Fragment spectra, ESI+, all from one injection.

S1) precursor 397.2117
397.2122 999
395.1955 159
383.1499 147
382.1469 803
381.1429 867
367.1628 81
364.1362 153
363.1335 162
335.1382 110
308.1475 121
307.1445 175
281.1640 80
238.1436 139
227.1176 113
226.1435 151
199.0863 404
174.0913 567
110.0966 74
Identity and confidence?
The ion is C23H29N2O4+. A better scan would help confirm this. It comes off at 1636 s.

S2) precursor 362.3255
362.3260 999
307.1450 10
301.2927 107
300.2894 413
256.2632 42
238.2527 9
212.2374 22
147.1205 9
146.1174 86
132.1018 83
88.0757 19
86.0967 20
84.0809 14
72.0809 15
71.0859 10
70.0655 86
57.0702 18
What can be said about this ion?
[M+H]+ of C20H43NO4; a weak lead is CCCCCCCCCCCCN(CCOCCO)CCOCCO or something close to it. Estimated probability 0.63. It comes off at 1640 s.
Possible structures for C20H43NO4 [M+H]+ (probability): CCCCCCCCCCCCN(CCOCCO)CCOCCO (0.63); other (0.37)
Fragment ions: 57.0702 C4H9+; 70.0655 C4H8N+; 86.0967 C5H12N+; 88.0757 C4H10NO+; 132.1018 C6H14NO2+; 146.1174 C7H16NO2+; 212.2374 C14H30N+ (loss of C6H14O4); 256.2632 C16H34NO+ (loss of C4H10O3); 300.2894 C18H38NO2+ (loss of C2H6O2); 362.3260 precursor

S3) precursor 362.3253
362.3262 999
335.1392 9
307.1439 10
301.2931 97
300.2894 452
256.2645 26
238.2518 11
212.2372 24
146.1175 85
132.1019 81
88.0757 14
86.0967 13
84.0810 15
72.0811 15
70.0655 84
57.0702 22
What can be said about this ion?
[M+H]+ of C20H43NO4; a weak lead is CCCCCCCCCCCCN(CCOCCO)CCOCCO or something close to it. A better scan would help confirm this. Estimated probability 0.54. It comes off at 1644 s.
Possible structures for C20H43NO4 [M+H]+ (probability): CCCCCCCCCCCCN(CCOCCO)CCOCCO (0.54); other (0.46)
Fragment ions: 57.0702 C4H9+; 70.0655 C4H8N+; 132.1019 C6H14NO2+; 146.1175 C7H16NO2+; 212.2372 C14H30N+ (loss of C6H14O4); 256.2645 C16H34NO+ (loss of C4H10O3); 300.2894 C18H38NO2+ (loss of C2H6O2); 362.3262 precursor

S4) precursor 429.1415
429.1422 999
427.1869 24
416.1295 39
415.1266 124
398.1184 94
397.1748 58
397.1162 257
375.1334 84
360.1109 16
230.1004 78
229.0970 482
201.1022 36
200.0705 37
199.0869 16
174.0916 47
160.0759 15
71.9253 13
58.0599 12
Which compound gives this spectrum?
Neutral losses: CH4O to 397.1162. Tentative formulas, best first: C23H22N2NaO5+ (73% of fragment height). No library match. It comes off at 1647 s.

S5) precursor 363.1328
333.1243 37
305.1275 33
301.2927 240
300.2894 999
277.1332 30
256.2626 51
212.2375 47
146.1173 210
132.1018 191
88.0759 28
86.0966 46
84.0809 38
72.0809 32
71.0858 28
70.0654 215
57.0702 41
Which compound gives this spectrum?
Ion formula probably C21H19N2O4+. May be an in-source fragment. It comes off at 1642 s.

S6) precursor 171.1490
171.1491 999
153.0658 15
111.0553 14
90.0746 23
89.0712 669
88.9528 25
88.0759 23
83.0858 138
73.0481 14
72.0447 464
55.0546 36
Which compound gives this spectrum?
Likely formula C9H18N2O ([M+H]+, ion C9H19N2O+). Estimated probability 0.90. It comes off at 1632 s.
Possible structures for C9H18N2O [M+H]+ (probability): 3-Cyclohexyl-1,1-dimethylurea, CN(C)C(=O)NC1CCCCC1 (0.14); other (0.86)
Fragment ions: 55.0546 C4H7+ (loss of C5H12N2O); 72.0447 C3H6NO+ (loss of C6H13N); 83.0858 C6H11+ (loss of C3H8N2O); 89.0712 C3H9N2O+ (loss of C6H10); 171.1491 precursor

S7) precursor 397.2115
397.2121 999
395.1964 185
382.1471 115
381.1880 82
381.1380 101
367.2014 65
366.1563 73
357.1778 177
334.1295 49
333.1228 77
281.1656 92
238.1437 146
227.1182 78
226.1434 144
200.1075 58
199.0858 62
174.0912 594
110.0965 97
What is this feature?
Likely formula C23H28N2O4 ([M+H]+, ion C23H29N2O4+). Estimated probability 0.89. It comes off at 1641 s.
Possible structures for C23H28N2O4 [M+H]+ (probability): Paynantheine, C=CC1CN2CCc3c([nH]c4cccc(OC)c34)C2CC1C(=COC)C(=O)OC (0.43); other (0.57)
Fragment ions: 110.0965 C7H12N+; 174.0912 C11H12NO+; 199.0858 C12H11N2O+ (loss of C11H18O3); 200.1075 C13H14NO+ (loss of C10H15NO3); 226.1434 C12H20NO3+ (loss of C11H9NO); 227.1182 C14H15N2O+ (loss of C9H14O3); 238.1437 C13H20NO3+ (loss of C10H9NO); 281.1656 C18H21N2O+ (loss of C5H8O3); 367.2014 C22H27N2O3+ (loss of CH2O); 397.2121 precursor

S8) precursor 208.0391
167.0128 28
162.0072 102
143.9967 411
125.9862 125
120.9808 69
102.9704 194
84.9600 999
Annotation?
Reads as calcium adduct ion (CaC7H10N3O2+). Estimated probability 0.80. It comes off at 1634 s.

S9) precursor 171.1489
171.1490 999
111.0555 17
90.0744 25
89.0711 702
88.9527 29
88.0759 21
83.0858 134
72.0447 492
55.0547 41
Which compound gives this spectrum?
Likely formula C9H18N2O ([M+H]+, ion C9H19N2O+). Estimated probability 0.90. It comes off at 1641 s.
Possible structures for C9H18N2O [M+H]+ (probability): 3-Cyclohexyl-1,1-dimethylurea, CN(C)C(=O)NC1CCCCC1 (0.14); other (0.86)
Fragment ions: 55.0547 C4H7+ (loss of C5H12N2O); 72.0447 C3H6NO+ (loss of C6H13N); 83.0858 C6H11+ (loss of C3H8N2O); 89.0711 C3H9N2O+ (loss of C6H10); 171.1490 precursor

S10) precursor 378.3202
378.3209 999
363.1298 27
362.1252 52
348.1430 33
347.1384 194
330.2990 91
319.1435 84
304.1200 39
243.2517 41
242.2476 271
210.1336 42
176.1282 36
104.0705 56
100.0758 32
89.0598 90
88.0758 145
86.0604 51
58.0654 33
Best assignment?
Fragments with one fitting formula: 104.0705 C4H10NO2+, 89.0598 C4H9O2+, 88.0758 C4H10NO+, 86.0604 C4H8NO+, 58.0654 C3H8N+. Possible markers: 89.0598 (polyethylene glycol unit). No formula scored well. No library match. It comes off at 1643 s.

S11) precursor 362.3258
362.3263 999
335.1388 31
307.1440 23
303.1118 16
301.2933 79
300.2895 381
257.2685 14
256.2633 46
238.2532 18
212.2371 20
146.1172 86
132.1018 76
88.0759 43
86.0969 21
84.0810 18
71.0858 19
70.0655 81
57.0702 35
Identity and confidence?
[M+H]+ of C20H43NO4; a weak lead is CCCCCCCCCCCCN(CCOCCO)CCOCCO or something close to it. Likely class: Organonitrogen compounds. Estimated probability 0.62. It comes off at 1648 s.
Possible structures for C20H43NO4 [M+H]+ (probability): CCCCCCCCCCCCN(CCOCCO)CCOCCO (0.62); other (0.38)
Fragment ions: 57.0702 C4H9+; 70.0655 C4H8N+; 71.0858 C5H11+; 84.0810 C5H10N+; 86.0969 C5H12N+; 88.0759 C4H10NO+; 132.1018 C6H14NO2+; 146.1172 C7H16NO2+; 212.2371 C14H30N+ (loss of C6H14O4); 256.2633 C16H34NO+ (loss of C4H10O3); 300.2895 C18H38NO2+ (loss of C2H6O2); 362.3263 precursor

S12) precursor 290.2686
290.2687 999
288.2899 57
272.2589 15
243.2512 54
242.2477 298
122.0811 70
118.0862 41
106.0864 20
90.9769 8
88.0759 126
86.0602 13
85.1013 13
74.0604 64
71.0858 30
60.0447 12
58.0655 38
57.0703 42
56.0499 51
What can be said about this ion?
Likely formula C16H35NO3 ([M+H]+, ion C16H36NO3+). Estimated probability 0.90. It comes off at 1639 s.
Possible structures for C16H35NO3 [M+H]+ (probability): N,N-bis(2-hydroxyethyl)dodecan-1-amine oxide, CCCCCCCCCCCC[N+]([O-])(CCO)CCO (0.49); other (0.51)
Fragment ions: 56.0499 C3H6N+; 57.0703 C4H9+; 58.0655 C3H8N+; 60.0447 C2H6NO+; 71.0858 C5H11+; 74.0604 C3H8NO+; 85.1013 C6H13+; 86.0602 C4H8NO+; 88.0759 C4H10NO+; 106.0864 C4H12NO2+ (loss of C12H24O); 118.0862 C5H12NO2+ (loss of C11H24O); 122.0811 C4H12NO3+ (loss of C12H24); 242.2477 C15H32NO+ (loss of CH4O2); 272.2589 C16H34NO2+ (loss of H2O); 290.2687 precursor

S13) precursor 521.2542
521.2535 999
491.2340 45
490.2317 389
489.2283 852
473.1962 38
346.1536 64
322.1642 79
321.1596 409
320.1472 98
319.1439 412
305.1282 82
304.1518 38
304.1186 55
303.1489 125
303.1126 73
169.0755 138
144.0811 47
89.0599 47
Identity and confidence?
Neutral losses: CH4O to 489.2283. Fragments with one fitting formula: 144.0811 C10H10N+, 89.0599 C4H9O2+. Tentative formulas, best first: C27H38KN4O4+ (97% of fragment height). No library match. It comes off at 1650 s.

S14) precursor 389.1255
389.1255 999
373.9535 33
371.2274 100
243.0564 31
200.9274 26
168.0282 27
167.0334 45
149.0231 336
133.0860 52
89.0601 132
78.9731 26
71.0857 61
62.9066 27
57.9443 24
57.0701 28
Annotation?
Likely formula C21H22N2O3 ([M+K]+, ion C21H22KN2O3+). Another ion of the same compound would help confirm this. Estimated probability 0.84. It comes off at 1639 s.
Fragment ions: 57.0701 C4H9+; 71.0857 C5H11+; 149.0231 C8H5O3+; 243.0564 C16H12K+ (loss of C5H10N2O3); 389.1255 precursor

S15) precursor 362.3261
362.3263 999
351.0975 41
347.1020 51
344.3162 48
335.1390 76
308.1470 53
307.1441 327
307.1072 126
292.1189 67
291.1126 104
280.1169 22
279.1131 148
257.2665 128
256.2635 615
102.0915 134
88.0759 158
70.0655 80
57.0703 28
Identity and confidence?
Likely formula C20H43NO4 ([M+H]+, ion C20H44NO4+). Estimated probability 0.84. It comes off at 1633 s.
Fragment ions: 57.0703 C4H9+; 70.0655 C4H8N+; 88.0759 C4H10NO+; 102.0915 C5H12NO+; 256.2635 C16H34NO+ (loss of C4H10O3); 344.3162 C20H42NO3+ (loss of H2O); 362.3263 precursor

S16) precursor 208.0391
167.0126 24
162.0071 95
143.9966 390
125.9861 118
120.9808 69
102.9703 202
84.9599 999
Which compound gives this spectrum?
Reads as calcium adduct ion (CaC7H10N3O2+). Estimated probability 0.80. It comes off at 1639 s.

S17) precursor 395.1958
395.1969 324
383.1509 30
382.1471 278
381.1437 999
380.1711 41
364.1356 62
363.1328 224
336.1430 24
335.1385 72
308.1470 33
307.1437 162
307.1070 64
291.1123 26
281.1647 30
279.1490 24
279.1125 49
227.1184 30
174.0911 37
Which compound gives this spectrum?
Ion formula probably C23H27N2O4+. A better scan would help confirm this. Much of the strong signal is not assigned to this ion. It comes off at 1638 s.

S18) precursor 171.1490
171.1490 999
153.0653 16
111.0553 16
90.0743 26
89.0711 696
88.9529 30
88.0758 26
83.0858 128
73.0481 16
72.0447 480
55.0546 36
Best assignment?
Likely formula C9H18N2O ([M+H]+, ion C9H19N2O+). Estimated probability 0.89. It comes off at 1637 s.
Possible structures for C9H18N2O [M+H]+ (probability): 3-Cyclohexyl-1,1-dimethylurea, CN(C)C(=O)NC1CCCCC1 (0.14); other (0.86)
Fragment ions: 55.0546 C4H7+ (loss of C5H12N2O); 72.0447 C3H6NO+ (loss of C6H13N); 83.0858 C6H11+ (loss of C3H8N2O); 89.0711 C3H9N2O+ (loss of C6H10); 171.1490 precursor

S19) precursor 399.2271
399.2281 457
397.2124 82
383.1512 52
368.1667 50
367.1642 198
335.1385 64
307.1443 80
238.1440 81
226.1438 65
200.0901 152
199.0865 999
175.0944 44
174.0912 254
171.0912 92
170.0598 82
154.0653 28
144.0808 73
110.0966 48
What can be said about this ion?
Likely Mitragynine, CCC1CN2CCc3c([nH]c4cccc(OC)c34)C2CC1C(=COC)C(=O)OC or a close isomer (C23H30N2O4, [M+H]+). Estimated probability 0.87. It comes off at 1633 s.
Fragment ions: 110.0966 C7H12N+; 144.0808 C10H10N+; 170.0598 C11H8NO+; 171.0912 C11H11N2+; 174.0912 C11H12NO+; 199.0865 C12H11N2O+; 226.1438 C12H20NO3+ (loss of C11H11NO); 238.1440 C13H20NO3+ (loss of C10H11NO); 399.2281 precursor

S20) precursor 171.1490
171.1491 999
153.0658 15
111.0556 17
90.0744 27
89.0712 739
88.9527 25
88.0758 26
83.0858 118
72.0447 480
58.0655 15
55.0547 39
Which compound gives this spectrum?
Likely formula C9H18N2O ([M+H]+, ion C9H19N2O+). Estimated probability 0.90. It comes off at 1649 s.
Possible structures for C9H18N2O [M+H]+ (probability): 3-Cyclohexyl-1,1-dimethylurea, CN(C)C(=O)NC1CCCCC1 (0.14); other (0.86)
Fragment ions: 55.0547 C4H7+ (loss of C5H12N2O); 72.0447 C3H6NO+ (loss of C6H13N); 83.0858 C6H11+ (loss of C3H8N2O); 89.0712 C3H9N2O+ (loss of C6H10); 171.1491 precursor

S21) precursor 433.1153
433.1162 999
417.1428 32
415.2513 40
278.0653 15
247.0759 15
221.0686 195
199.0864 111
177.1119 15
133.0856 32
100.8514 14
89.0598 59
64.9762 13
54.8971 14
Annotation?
Likely formula C22H22N2O5 ([M+K]+, ion C22H22KN2O5+). Another ion of the same compound would help confirm this. Estimated probability 0.83. It comes off at 1633 s.
Fragment ions: 199.0864 C12H11N2O+; 221.0686 C9H14KN2O2+; 247.0759 C17H11O2+ (loss of C5H11KN2O3); 433.1162 precursor

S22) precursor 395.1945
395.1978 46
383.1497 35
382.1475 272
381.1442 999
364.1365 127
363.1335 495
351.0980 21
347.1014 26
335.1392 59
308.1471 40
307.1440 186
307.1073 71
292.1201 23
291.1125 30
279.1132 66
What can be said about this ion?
Ion formula probably C23H27N2O4+. A better scan would help confirm this. Much of the strong signal is not assigned to this ion. It comes off at 1633 s.

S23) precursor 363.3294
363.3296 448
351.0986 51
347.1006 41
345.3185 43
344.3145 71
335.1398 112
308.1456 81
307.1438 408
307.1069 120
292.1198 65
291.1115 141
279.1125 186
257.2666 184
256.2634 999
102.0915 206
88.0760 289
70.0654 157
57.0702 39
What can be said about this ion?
Likely formula C20H43NO4 ([M+H]+, ion C20H44NO4+). What was isolated is the M+1 isotope of that ion. Estimated probability 0.76. It comes off at 1636 s.

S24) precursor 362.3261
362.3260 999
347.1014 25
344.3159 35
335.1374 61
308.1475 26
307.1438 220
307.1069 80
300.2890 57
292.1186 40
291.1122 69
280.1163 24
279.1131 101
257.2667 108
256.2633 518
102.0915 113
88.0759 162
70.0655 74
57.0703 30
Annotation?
Likely formula C20H43NO4 ([M+H]+, ion C20H44NO4+). Estimated probability 0.84. It comes off at 1636 s.
Fragment ions: 57.0703 C4H9+; 70.0655 C4H8N+; 88.0759 C4H10NO+; 102.0915 C5H12NO+; 256.2633 C16H34NO+ (loss of C4H10O3); 300.2890 C18H38NO2+ (loss of C2H6O2); 344.3159 C20H42NO3+ (loss of H2O); 362.3260 precursor

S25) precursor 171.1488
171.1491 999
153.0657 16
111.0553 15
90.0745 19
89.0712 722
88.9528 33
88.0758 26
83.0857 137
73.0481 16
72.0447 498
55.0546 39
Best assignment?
Likely formula C9H18N2O ([M+H]+, ion C9H19N2O+). Estimated probability 0.90. It comes off at 1645 s.
Possible structures for C9H18N2O [M+H]+ (probability): 3-Cyclohexyl-1,1-dimethylurea, CN(C)C(=O)NC1CCCCC1 (0.14); other (0.86)
Fragment ions: 55.0546 C4H7+ (loss of C5H12N2O); 72.0447 C3H6NO+ (loss of C6H13N); 83.0857 C6H11+ (loss of C3H8N2O); 89.0712 C3H9N2O+ (loss of C6H10); 171.1491 precursor

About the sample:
Organism: Mitragyna speciosa
MS platform: Q Exactive Plus
Sample: material: leaf; method: positive mode, Q Exactive Plus; strain: red vein
Project: Mitragyna speciosa alkaloid fraction from MeOH crude extract
Repository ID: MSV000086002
